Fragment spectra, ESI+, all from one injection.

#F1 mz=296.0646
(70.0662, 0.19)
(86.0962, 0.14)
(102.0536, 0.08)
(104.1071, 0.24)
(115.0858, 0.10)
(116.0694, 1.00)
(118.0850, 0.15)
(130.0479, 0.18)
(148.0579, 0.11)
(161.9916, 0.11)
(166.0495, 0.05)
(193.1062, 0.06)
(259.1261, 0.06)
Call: Likely Glycero-3-phosphocholine, C[N+](C)(C)CCOP(=O)([O-])OCC(O)CO (C8H20NO6P, [M+K]+). Confidence 0.83. It comes off at 0.3 min.
Peak formulas, by exact mass: 130.0479 C5H8NO3+; 118.0850 C5H12NO2+; 116.0694 C5H10NO2+; 104.1071 C5H14NO+ choline; 102.0536 C4H8NO2+; 86.0962 C5H12N+; 70.0662 C4H8N+
Chance of each structure for C8H20NO6P [M+K]+: Glycero-3-phosphocholine, C[N+](C)(C)CCOP(=O)([O-])OCC(O)CO (0.83); something else (0.17)

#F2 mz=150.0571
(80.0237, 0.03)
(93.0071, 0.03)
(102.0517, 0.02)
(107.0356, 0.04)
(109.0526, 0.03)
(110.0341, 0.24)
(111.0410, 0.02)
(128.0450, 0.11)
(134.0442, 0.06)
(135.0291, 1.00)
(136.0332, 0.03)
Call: Ion formula C5H12NO2S+; adduct and structure open. A better scan would help confirm this. Some main peaks are unassigned, so the spectrum may be mixed. It comes off at 0.3 min.

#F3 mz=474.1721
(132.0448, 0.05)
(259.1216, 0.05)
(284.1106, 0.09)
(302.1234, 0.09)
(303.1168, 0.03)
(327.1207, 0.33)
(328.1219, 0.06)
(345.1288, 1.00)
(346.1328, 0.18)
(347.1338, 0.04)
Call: Likely Folinic acid, Nc1nc(=O)c2c([nH]1)NCC(CNc1ccc(C(=O)NC(CCC(=O)O)C(=O)O)cc1)N2C=O (C20H23N7O7, [M+H]+). Confidence 0.75. It comes off at 1.0 min.
Peak formulas, by exact mass: 345.1288 C15H17N6O4+; 132.0448 C8H6NO+
Chance of each structure for C20H23N7O7 [M+H]+: Folinic acid, Nc1nc(=O)c2c([nH]1)NCC(CNc1ccc(C(=O)NC(CCC(=O)O)C(=O)O)cc1)N2C=O (0.75); CN1C(=O)c2nc(N)nc(=O)n2CC1CNc1ccc(C(=O)NC(CCC(=O)O)C(=O)O)cc1 (0.05); 10-Formyltetrahydrofolate, Nc1nc2c(c(=O)[nH]1)NC(CN(C=O)c1ccc(C(=O)NC(CCC(=O)O)C(=O)O)cc1)CN2 (0.03); something else (0.17)

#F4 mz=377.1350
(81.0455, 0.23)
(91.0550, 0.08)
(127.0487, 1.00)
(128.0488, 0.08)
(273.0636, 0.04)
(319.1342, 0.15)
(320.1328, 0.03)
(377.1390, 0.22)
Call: Tentative composition C16H22N2NaO7+. Another ion of the same compound would help confirm this. Confidence 0.52. It comes off at 3.1 min.
Peak formulas, by exact mass: 128.0488 C9H6N+; 91.0550 C7H7+; 81.0455 C4H5N2+

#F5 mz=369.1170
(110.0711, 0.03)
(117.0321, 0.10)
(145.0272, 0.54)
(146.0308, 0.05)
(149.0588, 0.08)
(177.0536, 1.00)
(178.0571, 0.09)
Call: [M+H]+ of C17H20O9; best candidate, uncertain: 3-O-Feruloylquinic acid, COc1cc(C=CC(=O)OC2CC(O)(C(=O)O)CC(O)C2O)ccc1O. Likely class: Organooxygen compounds. Confidence 0.54. It comes off at 3.4 min.
Peak formulas, by exact mass: 177.0536 C10H9O3+; 149.0588 C9H9O2+; 145.0272 C9H5O2+; 117.0321 C8H5O+
Chance of each structure for C17H20O9 [M+H]+: 3-O-Feruloylquinic acid, COc1cc(C=CC(=O)OC2CC(O)(C(=O)O)CC(O)C2O)ccc1O (0.54); COc1ccc(C=CC(=O)OC2CC(O)(C(=O)O)CC(O)C2O)cc1O (0.08); 4-Feruloylquinic acid, COc1cc(C=CC(=O)OC2C(O)CC(O)(C(=O)O)CC2O)ccc1O (0.04); something else (0.34)

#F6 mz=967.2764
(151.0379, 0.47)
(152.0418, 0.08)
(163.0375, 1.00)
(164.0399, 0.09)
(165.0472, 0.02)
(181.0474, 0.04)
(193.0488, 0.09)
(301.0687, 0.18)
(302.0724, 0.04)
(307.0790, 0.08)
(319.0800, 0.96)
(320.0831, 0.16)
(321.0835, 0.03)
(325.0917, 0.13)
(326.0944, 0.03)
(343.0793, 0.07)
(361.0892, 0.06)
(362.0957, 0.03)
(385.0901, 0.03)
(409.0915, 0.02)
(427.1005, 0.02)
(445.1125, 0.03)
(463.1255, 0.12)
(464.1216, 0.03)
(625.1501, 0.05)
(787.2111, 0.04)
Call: Tentative composition C43H51O25+. Confidence 0.89. It comes off at 3.5 min.
Peak formulas, by exact mass: 361.0892 C18H17O8+; 343.0793 C18H15O7+; 325.0917 C15H17O8+; 319.0800 C16H15O7+; 307.0790 C15H15O7+; 301.0687 C16H13O6+; 193.0488 C10H9O4+; 163.0375 C9H7O3+; 151.0379 C8H7O3+

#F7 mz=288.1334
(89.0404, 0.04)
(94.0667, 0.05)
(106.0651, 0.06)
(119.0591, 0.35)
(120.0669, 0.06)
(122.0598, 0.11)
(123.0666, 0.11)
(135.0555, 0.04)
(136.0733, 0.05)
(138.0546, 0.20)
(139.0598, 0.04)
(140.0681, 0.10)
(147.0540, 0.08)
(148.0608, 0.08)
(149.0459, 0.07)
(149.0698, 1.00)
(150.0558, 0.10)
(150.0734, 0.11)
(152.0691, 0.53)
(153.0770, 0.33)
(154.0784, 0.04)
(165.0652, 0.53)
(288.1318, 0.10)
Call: Tentative composition C15H18N3O3+. Another ion of the same compound would help confirm this. Confidence 0.59. It comes off at 3.5 min.
Peak formulas, by exact mass: 288.1318 C15H18N3O3+ (precursor); 165.0652 C8H9N2O2+; 152.0691 C8H10NO2+; 150.0558 C8H8NO2+; 149.0698 C8H9N2O+; 147.0540 C8H7N2O+; 140.0681 C7H10NO2+; 138.0546 C7H8NO2+; 136.0733 C8H10NO+; 135.0555 C7H7N2O+; 122.0598 C7H8NO+; 119.0591 C7H7N2+; 106.0651 C7H8N+

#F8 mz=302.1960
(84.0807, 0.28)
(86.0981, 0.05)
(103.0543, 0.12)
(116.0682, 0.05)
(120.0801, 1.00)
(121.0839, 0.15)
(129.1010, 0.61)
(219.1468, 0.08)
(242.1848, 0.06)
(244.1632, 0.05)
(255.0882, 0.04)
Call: Likely formula C15H27NO5 ([M+H]+, ion C15H28NO5+). A better scan would help confirm this. Confidence 0.80. It comes off at 3.6 min.
Peak formulas, by exact mass: 120.0801 C8H10N+; 116.0682 C5H10NO2+; 103.0543 C8H7+; 84.0807 C5H10N+

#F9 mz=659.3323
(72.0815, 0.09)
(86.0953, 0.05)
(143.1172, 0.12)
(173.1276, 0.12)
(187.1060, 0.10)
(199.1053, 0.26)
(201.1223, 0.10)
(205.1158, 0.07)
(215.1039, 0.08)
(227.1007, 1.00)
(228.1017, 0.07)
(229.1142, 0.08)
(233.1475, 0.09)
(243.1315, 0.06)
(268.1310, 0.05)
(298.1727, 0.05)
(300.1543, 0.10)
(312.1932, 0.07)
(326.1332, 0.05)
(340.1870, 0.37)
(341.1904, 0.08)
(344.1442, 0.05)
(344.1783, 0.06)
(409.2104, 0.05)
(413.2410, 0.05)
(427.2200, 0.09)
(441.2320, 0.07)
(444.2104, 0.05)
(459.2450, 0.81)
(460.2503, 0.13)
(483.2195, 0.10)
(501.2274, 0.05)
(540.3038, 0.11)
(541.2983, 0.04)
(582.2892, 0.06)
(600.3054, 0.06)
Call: Tentative composition C32H47N6O9+. A better scan would help confirm this. Confidence 0.68. It comes off at 3.8 min.
Peak formulas, by exact mass: 600.3054 C30H42N5O8+ (loss of C2H5NO); 582.2892 C30H40N5O7+ (loss of C2H7NO2); 268.1310 C17H18NO2+; 205.1158 C8H17N2O4+; 201.1223 C9H17N2O3+; 199.1053 C9H15N2O3+; 187.1060 C8H15N2O3+; 173.1276 C8H17N2O2+; 143.1172 C7H15N2O+; 86.0953 C5H12N+; 72.0815 C4H10N+
Chance of each structure for C32H46N6O9 [M+H]+: CC(NC(=O)C(N)C(C)C)C(=O)N1CCCC1C(=O)NC(Cc1ccccc1)C(=O)N1CCCC1C(=O)NC(CCC(=O)O)C(=O)O (0.49); something else (0.51)

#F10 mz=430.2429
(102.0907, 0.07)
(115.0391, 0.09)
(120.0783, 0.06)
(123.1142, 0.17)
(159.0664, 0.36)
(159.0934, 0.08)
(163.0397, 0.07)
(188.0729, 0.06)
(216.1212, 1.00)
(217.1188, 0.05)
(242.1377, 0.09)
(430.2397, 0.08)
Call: Likely COC(=O)CCC(=O)OCCN1C(C)(C)CC(OC(=O)CCC(=O)OC)CC1(C)C (C21H35NO8, [M+H]+). Likely class: Carboxylic acids and derivatives. Confidence 0.77. It comes off at 3.9 min.
Peak formulas, by exact mass: 430.2397 C21H36NO8+ (precursor); 242.1377 C12H20NO4+; 217.1188 C14H17O2+; 216.1212 C10H18NO4+; 163.0397 C9H7O3+; 123.1142 C9H15+; 120.0783 C8H10N+; 115.0391 C5H7O3+ (*C(=O)CCC(=O)OC); 102.0907 C5H12NO+
Chance of each structure for C21H35NO8 [M+H]+: COC(=O)CCC(=O)OCCN1C(C)(C)CC(OC(=O)CCC(=O)OC)CC1(C)C (0.77); something else (0.23)

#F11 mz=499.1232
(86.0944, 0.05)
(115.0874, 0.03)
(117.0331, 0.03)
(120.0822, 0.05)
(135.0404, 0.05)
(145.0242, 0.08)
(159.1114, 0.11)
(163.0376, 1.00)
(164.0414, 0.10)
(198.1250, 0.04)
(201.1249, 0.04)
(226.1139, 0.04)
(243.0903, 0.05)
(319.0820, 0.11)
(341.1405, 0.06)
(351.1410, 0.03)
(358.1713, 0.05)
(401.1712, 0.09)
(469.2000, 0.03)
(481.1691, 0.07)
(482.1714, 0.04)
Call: Ion formula C25H23O11+; adduct and structure open. A better scan would help confirm this. Confidence 0.95. It comes off at 4.0 min.
Peak formulas, by exact mass: 319.0820 C16H15O7+; 163.0376 C9H7O3+
Chance of each structure: 1,4-Dicaffeoylquinic acid, O=C(C=Cc1ccc(O)c(O)c1)OC1C(O)CC(OC(=O)C=Cc2ccc(O)c(O)c2)(C(=O)O)CC1O as [M+H-H2O]+ (0.10); Isochlorogenic acid A, O=C(C=Cc1ccc(O)c(O)c1)OC1CC(O)(C(=O)O)CC(OC(=O)C=Cc2ccc(O)c(O)c2)C1O as [M+H-H2O]+ (0.08); Cynarin, O=C(C=Cc1ccc(O)c(O)c1)OC1CC(OC(=O)C=Cc2ccc(O)c(O)c2)(C(=O)O)CC(O)C1O as [M+H-H2O]+ (0.06); 3,4-di-O-caffeoylquinic acid, O=C(C=Cc1ccc(O)c(O)c1)OC1CC(O)(C(=O)O)CC(O)C1OC(=O)C=Cc1ccc(O)c(O)c1 as [M+H-H2O]+ (0.06); 3,4-Dicaffeoyl-1,5-quinolactone, O=C(C=Cc1ccc(O)c(O)c1)OC1CC2(O)CC(OC2=O)C1OC(=O)C=Cc1ccc(O)c(O)c1 as [M+H]+ (0.05); something else (0.65)

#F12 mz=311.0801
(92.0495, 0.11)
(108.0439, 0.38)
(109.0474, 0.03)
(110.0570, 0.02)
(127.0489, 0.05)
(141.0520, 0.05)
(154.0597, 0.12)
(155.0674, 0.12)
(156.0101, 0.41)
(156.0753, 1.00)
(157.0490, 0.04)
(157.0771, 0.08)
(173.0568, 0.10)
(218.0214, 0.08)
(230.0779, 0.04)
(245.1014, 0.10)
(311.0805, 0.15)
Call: Likely Sulfadimethoxine, COc1cc(NS(=O)(=O)c2ccc(N)cc2)nc(OC)n1 (C12H14N4O4S, [M+H]+). Likely class: Benzene and substituted derivatives. Confidence 0.79. It comes off at 4.4 min.
Peak formulas, by exact mass: 311.0805 C12H15N4O4S+ (precursor); 245.1014 C12H13N4O2+ (loss of H2O2S); 218.0214 C6H8N3O4S+ (*S(=O)(=O)Nc1cc(OC)nc(OC)n1); 156.0753 C6H10N3O2+ (*Nc1cc(OC)nc(OC)n1); 156.0101 C6H6NO2S+ (*S(=O)(=O)c1ccc(N)cc1); 154.0597 C6H8N3O2+ (*Nc1cc(OC)nc(OC)n1); 127.0489 C5H7N2O2+; 108.0439 C6H6NO+; 92.0495 C6H6N+ (*c1ccc(N)cc1)
Chance of each structure for C12H14N4O4S [M+H]+: Sulfadimethoxine, COc1cc(NS(=O)(=O)c2ccc(N)cc2)nc(OC)n1 (0.79); sulphamoprine, COc1cc(OC)nc(NS(=O)(=O)c2ccc(N)cc2)n1 (0.09); Sulfadoxine, COc1ncnc(NS(=O)(=O)c2ccc(N)cc2)c1OC (0.05); something else (0.07)

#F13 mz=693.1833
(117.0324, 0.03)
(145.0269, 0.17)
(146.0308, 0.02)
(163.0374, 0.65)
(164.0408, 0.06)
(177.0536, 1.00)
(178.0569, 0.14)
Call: Tentatively COc1cc(C=CC(=O)OC2C(OC(=O)C=Cc3ccc(O)c(O)c3)CC(O)(C(=O)O)CC2OC(=O)C=Cc2ccc(O)c(O)c2)ccc1O or a related isomer (C35H32O15, [M+H]+). Confidence 0.53. It comes off at 4.5 min.
Peak formulas, by exact mass: 177.0536 C10H9O3+; 163.0374 C9H7O3+; 145.0269 C9H5O2+
Chance of each structure for C35H32O15 [M+H]+: COc1cc(C=CC(=O)OC2C(OC(=O)C=Cc3ccc(O)c(O)c3)CC(O)(C(=O)O)CC2OC(=O)C=Cc2ccc(O)c(O)c2)ccc1O (0.36); COc1cc(C=CC(=O)OC2CC(O)(C(=O)O)CC(OC(=O)C=Cc3ccc(O)c(O)c3)C2OC(=O)C=Cc2ccc(O)c(O)c2)ccc1O (in silico) (0.09); something else (0.55)

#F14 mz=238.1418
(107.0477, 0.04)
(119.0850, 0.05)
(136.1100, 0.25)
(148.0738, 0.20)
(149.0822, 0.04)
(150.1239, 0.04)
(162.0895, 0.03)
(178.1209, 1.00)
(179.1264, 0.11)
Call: Likely formula C13H19NO3 ([M+H]+, ion C13H20NO3+). Confidence 0.84. It comes off at 5.4 min.
Peak formulas, by exact mass: 178.1209 C11H16NO+ (loss of C2H4O2); 148.0738 C9H10NO+ (loss of C4H10O2); 136.1100 C9H14N+; 119.0850 C9H11+

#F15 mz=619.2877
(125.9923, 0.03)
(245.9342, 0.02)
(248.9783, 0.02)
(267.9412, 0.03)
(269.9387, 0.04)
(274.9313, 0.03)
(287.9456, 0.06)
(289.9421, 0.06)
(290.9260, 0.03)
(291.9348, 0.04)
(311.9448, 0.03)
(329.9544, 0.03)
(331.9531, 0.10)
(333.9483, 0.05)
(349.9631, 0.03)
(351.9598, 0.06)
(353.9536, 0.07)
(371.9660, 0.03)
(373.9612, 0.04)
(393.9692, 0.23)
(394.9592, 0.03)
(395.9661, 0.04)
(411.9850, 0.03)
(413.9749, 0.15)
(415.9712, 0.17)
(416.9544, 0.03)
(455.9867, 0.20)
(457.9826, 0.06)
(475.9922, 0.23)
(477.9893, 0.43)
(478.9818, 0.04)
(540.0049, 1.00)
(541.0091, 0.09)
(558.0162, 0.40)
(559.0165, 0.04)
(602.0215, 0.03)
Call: Ion formula C27H49NaO12P+; adduct and structure open. A better scan would help confirm this. Some main peaks are unassigned, so the spectrum may be mixed. It comes off at 6.6 min.

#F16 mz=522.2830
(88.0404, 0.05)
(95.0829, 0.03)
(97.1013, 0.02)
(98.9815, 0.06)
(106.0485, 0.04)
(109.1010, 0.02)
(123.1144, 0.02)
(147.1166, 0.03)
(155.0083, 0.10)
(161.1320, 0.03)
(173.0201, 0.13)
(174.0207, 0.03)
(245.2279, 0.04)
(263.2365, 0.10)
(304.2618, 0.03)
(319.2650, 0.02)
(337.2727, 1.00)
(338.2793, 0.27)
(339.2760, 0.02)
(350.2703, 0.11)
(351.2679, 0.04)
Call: Likely the lipid LPS 18:2 (C24H44NO9P, [M+H]+). Confidence 0.72. It comes off at 6.6 min.
Peak formulas, by exact mass: 338.2793 C17H41NO3P+; 337.2727 C21H37O3+; 263.2365 C18H31O+; 173.0201 C3H10O6P+; 155.0083 C3H8O5P+; 88.0404 C3H6NO2+

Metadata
Source given for the study: food metagenome
Acquired on: maXis
Sample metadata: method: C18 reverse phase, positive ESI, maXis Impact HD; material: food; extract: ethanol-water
Dataset: GFOP - Food - Plate1-26;28
Keywords: Food, Global FoodOmics, GFOP, Beverage
Accession: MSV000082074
